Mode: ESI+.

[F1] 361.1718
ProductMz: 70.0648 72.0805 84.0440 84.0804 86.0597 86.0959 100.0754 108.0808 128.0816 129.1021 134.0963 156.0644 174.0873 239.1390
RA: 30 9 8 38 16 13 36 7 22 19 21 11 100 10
assignment: [C4H8N+] [C4H10N+] [C4H6NO+] [C5H10N+] [C4H8NO+] [C5H12N+] [C5H10NO+] [C7H10N+] [C5H10N3O+] [C6H13N2O+] [C9H12N+] - [C6H12N3O3+] [C12H19N2O3+]
Annotation: Best ion formula, uncertain: C14H25N4O7+. This scan alone may not settle the call. RT = 1.3 min

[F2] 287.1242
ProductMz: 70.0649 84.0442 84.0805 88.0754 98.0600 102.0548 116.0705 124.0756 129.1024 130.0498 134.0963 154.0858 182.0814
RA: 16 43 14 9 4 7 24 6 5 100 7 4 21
assignment: [C4H8N+] [C4H6NO+] [C5H10N+] [C4H10NO+] [C5H8NO+] [C4H8NO2+] [C5H10NO2+] [C7H10NO+] [C6H13N2O+] [C5H8NO3+] [C9H12N+] [C8H12NO2+] [C9H12NO3+]
Annotation: Likely formula C12H18N2O6 ([M+H]+, ion C12H19N2O6+). RT = 1.3 min.
Chance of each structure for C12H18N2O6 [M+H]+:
- CC(=O)NC(CCC(=O)N1CCCC1C(=O)O)C(=O)O (in silico), p=0.13
- other, p=0.87

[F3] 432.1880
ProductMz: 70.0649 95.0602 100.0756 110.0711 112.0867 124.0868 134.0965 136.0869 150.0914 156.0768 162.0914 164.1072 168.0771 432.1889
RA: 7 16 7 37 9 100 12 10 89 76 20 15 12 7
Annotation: Small ions: 164.1072 C10H14NO+, 156.0768 C6H10N3O2+, 150.0914 C9H12NO+, 136.0869 C7H10N3+, 134.0965 C9H12N+, 124.0868 C6H10N3+, 112.0867 C5H10N3+, 110.0711 C5H8N3+, 100.0756 C5H10NO+, 95.0602 C5H7N2+, 70.0649 C4H8N+. Formula candidates: C20H26N5O6+, score 0.46. RT = 1.3 min

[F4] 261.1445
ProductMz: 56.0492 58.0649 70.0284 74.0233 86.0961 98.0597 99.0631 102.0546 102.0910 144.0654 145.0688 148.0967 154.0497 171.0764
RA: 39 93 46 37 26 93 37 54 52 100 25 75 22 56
assignment: [C3H6N+] [C3H8N+] [C3H4NO+] [C2H4NO2+] [C5H12N+] [C5H8NO+] - [C4H8NO2+] [C5H12NO+] [C6H10NO3+] - [C6H14NO3+] - [C7H11N2O3+ (loss of C4H10O2)]
Annotation: Likely formula C11H20N2O5 ([M+H]+, ion C11H21N2O5+). RT = 1.3 min

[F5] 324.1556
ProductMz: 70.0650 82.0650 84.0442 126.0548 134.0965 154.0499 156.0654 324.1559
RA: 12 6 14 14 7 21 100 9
assignment: [C4H8N+] [C5H8N+] [C4H6NO+] [C6H8NO2+] [C9H12N+] [C7H8NO3+] [C7H10NO3+] [C15H22N3O5+ precursor]
Annotation: Best ion formula, uncertain: C15H22N3O5+. RT = 1.3 min

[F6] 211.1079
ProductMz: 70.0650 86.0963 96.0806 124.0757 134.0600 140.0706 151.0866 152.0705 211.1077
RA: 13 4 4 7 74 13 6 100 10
assignment: [C4H8N+] [C5H12N+] [C6H10N+] [C7H10NO+ (loss of C3H5NO2)] [C8H8NO+ (loss of C2H7NO2)] [C7H10NO2+ (loss of C3H5NO)] [C8H11N2O+ (loss of C2H4O2)] [C8H10NO2+ (loss of C2H5NO)] [C10H15N2O3+ precursor]
Annotation: Tentatively CC(=O)NCc1c(CO)cnc(C)c1O (C10H14N2O3, [M+H]+). RT = 1.4 min.
Chance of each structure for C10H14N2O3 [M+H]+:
- CC(=O)NCc1c(CO)cnc(C)c1O, p=0.60
- CC(=O)NCc1c(C)cc(C)n(O)c1=O, p=0.04
- other, p=0.36

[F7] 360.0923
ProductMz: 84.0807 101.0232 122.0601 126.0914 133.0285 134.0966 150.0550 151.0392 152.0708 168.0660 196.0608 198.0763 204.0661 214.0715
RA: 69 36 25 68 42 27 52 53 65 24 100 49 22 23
assignment: [C5H10N+] [C4H5O3+] [C7H8NO+] [C7H12NO+] [C8H5O2+] [C9H12N+] [C8H8NO2+] [C8H7O3+] [C8H10NO2+] [C8H10NO3+] [C9H10NO4+] [C9H12NO4+] [C11H10NO3+] [C9H12NO5+]
Annotation: Best ion formula, uncertain: C14H18NO10+. Another ion of the same compound would help confirm this. RT = 1.4 min

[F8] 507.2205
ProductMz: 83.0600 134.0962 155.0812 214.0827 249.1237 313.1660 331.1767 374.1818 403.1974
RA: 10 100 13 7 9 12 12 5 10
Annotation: Small ions: 155.0812 C7H11N2O2+, 134.0962 C9H12N+, 83.0600 C4H7N2+. Formula candidates: C22H31N6O8+, score 0.09. RT = 1.5 min

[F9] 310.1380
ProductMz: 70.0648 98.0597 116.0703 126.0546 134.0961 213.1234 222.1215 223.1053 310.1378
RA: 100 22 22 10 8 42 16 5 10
assignment: [C4H8N+] [C5H8NO+] [C5H10NO2+] [C6H8NO2+] [C9H12N+] [C10H17N2O3+ (loss of C2H4NNaO2)] [C9H17N3NaO2+ (loss of C3H4O3)] [C9H16N2NaO3+ (loss of C3H5NO2)] [C12H21N3NaO5+ precursor]
Annotation: Likely formula C12H21N3O5 ([M+Na]+, ion C12H21N3NaO5+). This scan alone may not settle the call. RT = 1.5 min.
Chance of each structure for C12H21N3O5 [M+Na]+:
- CC(=O)NCCCCC(NC(=O)CNC(C)=O)C(=O)O (in silico), p=0.14
- other, p=0.86

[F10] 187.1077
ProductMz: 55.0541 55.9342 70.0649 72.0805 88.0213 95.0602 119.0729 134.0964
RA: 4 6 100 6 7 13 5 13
assignment: [C4H7+] - [C4H8N+] [C4H10N+] - [C5H7N2+ (loss of C3H8O3)] - -
Annotation: Likely formula C8H14N2O3 ([M+H]+, ion C8H15N2O3+). RT = 1.5 min.
Chance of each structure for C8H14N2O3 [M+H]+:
- H-pro-ala-oh, CC(NC(=O)C1CCCN1)C(=O)O, p=0.23
- other, p=0.77

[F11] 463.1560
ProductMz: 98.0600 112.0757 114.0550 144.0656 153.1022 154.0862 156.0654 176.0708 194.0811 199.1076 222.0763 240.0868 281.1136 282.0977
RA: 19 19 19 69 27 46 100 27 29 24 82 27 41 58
assignment: [C5H8NO+] [C6H10NO+] [C5H8NO2+] [C6H10NO3+] [C8H13N2O+] [C8H12NO2+] [C7H10NO3+] [C10H10NO2+] [C10H12NO3+] [C9H15N2O3+] [C11H12NO4+] [C11H14NO5+] [C13H17N2O5+] [C13H16NO6+]
Annotation: Likely formula C18H26N2O12 ([M+H]+, ion C18H27N2O12+). RT = 1.5 min

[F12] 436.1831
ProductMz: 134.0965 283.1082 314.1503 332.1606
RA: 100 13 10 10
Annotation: Small ions: 134.0965 C9H12N+. RT = 1.6 min

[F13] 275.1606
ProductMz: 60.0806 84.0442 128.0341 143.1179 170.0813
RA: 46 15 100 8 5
assignment: [C3H10N+] [C4H6NO+] [C5H6NO3+] [C7H15N2O+] [C8H12NO3+]
Annotation: Best ion formula, uncertain: C12H23N2O5+. RT = 1.6 min

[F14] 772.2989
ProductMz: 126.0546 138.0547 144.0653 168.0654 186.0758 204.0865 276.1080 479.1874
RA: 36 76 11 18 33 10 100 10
assignment: [C6H8NO2+] [C7H8NO2+] [C6H10NO3+] [C8H10NO3+] [C8H12NO4+] [C8H14NO5+] [C11H18NO7+] [C19H31N2O12+]
Annotation: Likely formula C30H49N3O20 ([M+H]+, ion C30H50N3O20+). RT = 1.6 min.
Chance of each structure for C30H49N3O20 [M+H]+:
- CC(=O)NC1C(OC2C(CO)OC(O)C(NC(C)=O)C2OC(C)C(=O)O)OC(CO)C(OC2OC(CO)C(O)C(OC(C)C(=O)O)C2NC(C)=O)C1O, p=0.47
- CC(=O)NC1C(OC2C(CO)OC(OC3C(CO)OC(O)C(NC(C)=O)C3OC(C)C(=O)O)C(NC(C)=O)C2OC(C)C(=O)O)OC(CO)C(O)C1O (in silico), p=0.04
- other, p=0.49

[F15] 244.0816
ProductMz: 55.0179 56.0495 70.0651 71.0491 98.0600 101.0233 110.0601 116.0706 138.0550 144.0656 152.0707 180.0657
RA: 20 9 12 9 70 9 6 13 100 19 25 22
assignment: [C3H3O+] [C3H6N+] [C4H8N+] [C4H7O+] [C5H8NO+] [C4H5O3+] [C6H8NO+] [C5H10NO2+] [C7H8NO2+] [C6H10NO3+] [C8H10NO2+ (loss of C2H4O4)] [C9H10NO3+ (loss of CH2O2 + H2O)]
Annotation: Tentatively 2-(3-carboxypropanoylamino)hexanedioic acid, O=C(O)CCCC(NC(=O)CCC(=O)O)C(=O)O (C10H15NO7, [M+H-H2O]+). Likely class: Carboxylic acids and derivatives. RT = 1.6 min.
Chance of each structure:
- 2-(3-carboxypropanoylamino)hexanedioic acid, O=C(O)CCCC(NC(=O)CCC(=O)O)C(=O)O as [M+H-H2O]+, p=0.60
- 2-(2,5-dioxopyrrolidin-1-yl)hexanedioic acid, O=C(O)CCCC(C(=O)O)N1C(=O)CCC1=O as [M+H]+, p=0.04
- other, p=0.36

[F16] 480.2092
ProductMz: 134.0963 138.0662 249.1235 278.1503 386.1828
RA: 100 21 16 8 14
assignment: [C9H12N+] [C6H8N3O+] [C13H17N2O3+] [C14H20N3O3+] [C19H24N5O4+ (loss of C2H6O4)]
Annotation: Best ion formula, uncertain: C21H30N5O8+. Another ion of the same compound would help confirm this. RT = 1.6 min

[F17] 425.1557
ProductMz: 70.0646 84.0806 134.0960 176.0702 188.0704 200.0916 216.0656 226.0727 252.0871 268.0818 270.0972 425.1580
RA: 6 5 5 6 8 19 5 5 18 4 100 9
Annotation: Formula candidates: C19H25N2O9+, score 0.82. The first would be C19H24N2O9 as [M+H]+. Assuming C19H25N2O9+: main product ions: 270.0972 C12H16NO6+, 268.0818 C12H14NO6+, 252.0871 C12H14NO5+, 216.0656 C12H10NO3+, 200.0916 C9H14NO4+, 188.0704 C11H10NO2+, 176.0702 C10H10NO2+, 134.0960 C9H12N+, 84.0806 C5H10N+, 70.0646 C4H8N+. RT = 1.6 min

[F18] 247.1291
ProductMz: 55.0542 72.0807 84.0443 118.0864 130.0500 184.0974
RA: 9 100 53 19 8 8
assignment: [C4H7+] [C4H10N+ valine immonium] [C4H6NO+] [C5H12NO2+ (*NC(C(=O)O)C(C)C)] [C5H8NO3+ (*C(=O)CCC(N)C(=O)O)] [C9H14NO3+ (loss of CH5NO2)]
Annotation: Likely gamma-glutamylvaline, CC(C)C(NC(=O)CCC(N)C(=O)O)C(=O)O (C10H18N2O5, [M+H]+). RT = 1.7 min.
Chance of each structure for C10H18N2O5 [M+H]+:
- gamma-glutamylvaline, CC(C)C(NC(=O)CCC(N)C(=O)O)C(=O)O, p=0.71
- 2-amino-5-[[(1S)-1-carboxybutyl]amino]-5-oxopentanoic acid, CCCC(NC(=O)CCC(N)C(=O)O)C(=O)O, p=0.04
- other, p=0.25

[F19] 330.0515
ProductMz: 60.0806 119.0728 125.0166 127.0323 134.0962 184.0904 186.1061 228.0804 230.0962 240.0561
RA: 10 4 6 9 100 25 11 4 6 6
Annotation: Small ions: 60.0806 C3H10N+. RT = 1.7 min

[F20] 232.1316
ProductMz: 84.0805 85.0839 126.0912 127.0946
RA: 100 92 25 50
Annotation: Small ions: 126.0912 C7H12NO+, 84.0805 C5H10N+. RT = 1.7 min

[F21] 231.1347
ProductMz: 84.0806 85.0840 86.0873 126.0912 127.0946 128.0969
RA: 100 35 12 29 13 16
assignment: [C5H10N+] - - [C7H12NO+] - -
Annotation: Likely N,N'-Diacetyl-lysine, CC(=O)NCCCCC(NC(C)=O)C(=O)O (C10H18N2O4, [M+H]+). RT = 1.7 min.
Chance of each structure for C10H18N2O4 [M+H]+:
- N,N'-Diacetyl-lysine, CC(=O)NCCCCC(NC(C)=O)C(=O)O, p=0.75
- other, p=0.25

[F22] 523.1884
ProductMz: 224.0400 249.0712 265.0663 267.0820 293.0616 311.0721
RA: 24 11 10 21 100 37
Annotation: Formula candidates: C19H31N4O13+, score 0.63. The first would be C19H30N4O13 as [M+H]+. Assuming C19H31N4O13+: assigned ions: 311.0721 C9H15N2O10+, 293.0616 C9H13N2O9+, 267.0820 C8H15N2O8+, 265.0663 C8H13N2O8+, 249.0712 C8H13N2O7+, 224.0400 C6H10NO8+. RT = 1.7 min

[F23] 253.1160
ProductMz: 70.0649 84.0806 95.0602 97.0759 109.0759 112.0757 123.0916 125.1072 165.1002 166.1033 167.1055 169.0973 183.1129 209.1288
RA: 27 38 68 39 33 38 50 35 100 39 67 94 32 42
assignment: [C4H8N+] [C5H10N+] [C5H7N2+] [C5H9N2+] [C6H9N2+] [C6H10NO+] [C7H11N2+] [C7H13N2+] [C7H14N2NaO+ (loss of C3H4O3)] - [C10H15O2+ (loss of H3N2NaO2)] [C8H13N2O2+ (loss of C2H5NaO2)] [C9H15N2O2+ (loss of CH3NaO2)] -
Annotation: Tentatively N,N'-Diacetyl-lysine, CC(=O)NCCCCC(NC(C)=O)C(=O)O (C10H18N2O4, [M+Na]+). This scan alone may not settle the call. RT = 1.7 min.
Chance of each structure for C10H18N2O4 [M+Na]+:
- N,N'-Diacetyl-lysine, CC(=O)NCCCCC(NC(C)=O)C(=O)O, p=0.59
- other, p=0.41

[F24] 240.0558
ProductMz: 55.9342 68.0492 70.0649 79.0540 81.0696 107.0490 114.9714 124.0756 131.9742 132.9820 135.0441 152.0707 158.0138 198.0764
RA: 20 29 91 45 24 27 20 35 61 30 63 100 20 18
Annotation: Reads as iron adduct ion (FeC9H16N2O2+). RT = 1.7 min

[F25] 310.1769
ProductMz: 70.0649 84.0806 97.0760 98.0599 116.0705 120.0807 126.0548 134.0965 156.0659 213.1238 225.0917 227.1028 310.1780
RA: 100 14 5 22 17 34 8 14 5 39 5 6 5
assignment: [C4H8N+] [C5H10N+] [C5H9N2+] [C5H8NO+] [C5H10NO2+] [C8H10N+] [C6H8NO2+] [C9H12N+] [C7H10NO3+] [C10H17N2O3+ (loss of C5H7NO)] - [C10H15N2O4+ (loss of C5H9N)] [C15H24N3O4+ precursor]
Annotation: Likely Pro-Pro-Pro, O=C(O)C1CCCN1C(=O)C1CCCN1C(=O)C1CCCN1 or a close isomer (C15H23N3O4, [M+H]+). Likely class: Polypeptides. RT = 1.7 min.
Chance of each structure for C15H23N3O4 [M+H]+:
- Pro-Pro-Pro, O=C(O)C1CCCN1C(=O)C1CCCN1C(=O)C1CCCN1, p=0.76
- other, p=0.24

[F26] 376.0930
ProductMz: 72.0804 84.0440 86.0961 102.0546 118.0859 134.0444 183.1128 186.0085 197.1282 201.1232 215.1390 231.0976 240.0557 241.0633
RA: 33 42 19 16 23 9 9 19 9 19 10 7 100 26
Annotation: Small ions: 118.0859 C5H12NO2+, 102.0546 C4H8NO2+, 86.0961 C5H12N+, 84.0440 C4H6NO+, 72.0804 C4H10N+. RT = 1.8 min

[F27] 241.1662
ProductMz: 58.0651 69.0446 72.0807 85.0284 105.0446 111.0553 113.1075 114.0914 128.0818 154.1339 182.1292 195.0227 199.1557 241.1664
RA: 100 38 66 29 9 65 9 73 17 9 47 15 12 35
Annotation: Neutral losses: C2H2O to 199.1557. Formula candidates: C11H21N4O2+, score 0.50. Assuming C11H21N4O2+: fragments: 199.1557 C9H19N4O+, 182.1292 C9H16N3O+, 154.1339 C8H16N3+, 128.0818 C5H10N3O+, 114.0914 C6H12NO+, 113.1075 C6H13N2+, 111.0553 C5H7N2O+, 105.0446 C6H5N2+, 85.0284 C4H5O2+, 72.0807 C4H10N+, 69.0446 C3H5N2+, 58.0651 C3H8N+. RT = 1.8 min

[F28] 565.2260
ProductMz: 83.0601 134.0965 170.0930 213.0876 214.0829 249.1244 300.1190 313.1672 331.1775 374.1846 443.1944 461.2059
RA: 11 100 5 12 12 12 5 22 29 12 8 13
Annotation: Small ions: 134.0965 C9H12N+, 83.0601 C4H7N2+. RT = 1.8 min

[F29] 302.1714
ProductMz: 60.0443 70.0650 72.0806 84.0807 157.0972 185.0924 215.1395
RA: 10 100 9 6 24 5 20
assignment: [C2H6NO+] [C4H8N+] [C4H10N+] [C5H10N+] [C7H13N2O2+] [C8H13N2O3+] [C10H19N2O3+ (loss of C3H5NO2)]
Annotation: Likely Ser-Pro-Val, CC(C)C(NC(=O)C1CCCN1C(=O)C(N)CO)C(=O)O or a close isomer (C13H23N3O5, [M+H]+). RT = 1.8 min.
Chance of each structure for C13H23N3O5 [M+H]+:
- Ser-Pro-Val, CC(C)C(NC(=O)C1CCCN1C(=O)C(N)CO)C(=O)O, p=0.73
- other, p=0.27

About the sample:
Organism or sample type: Amycolatopsis japonicum
Instrument: Orbitrap ID-X
Preparation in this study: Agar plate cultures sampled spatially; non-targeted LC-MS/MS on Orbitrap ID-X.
Sample metadata: genotype: EDDS gene deletion mutant; setting: agar plate
Project: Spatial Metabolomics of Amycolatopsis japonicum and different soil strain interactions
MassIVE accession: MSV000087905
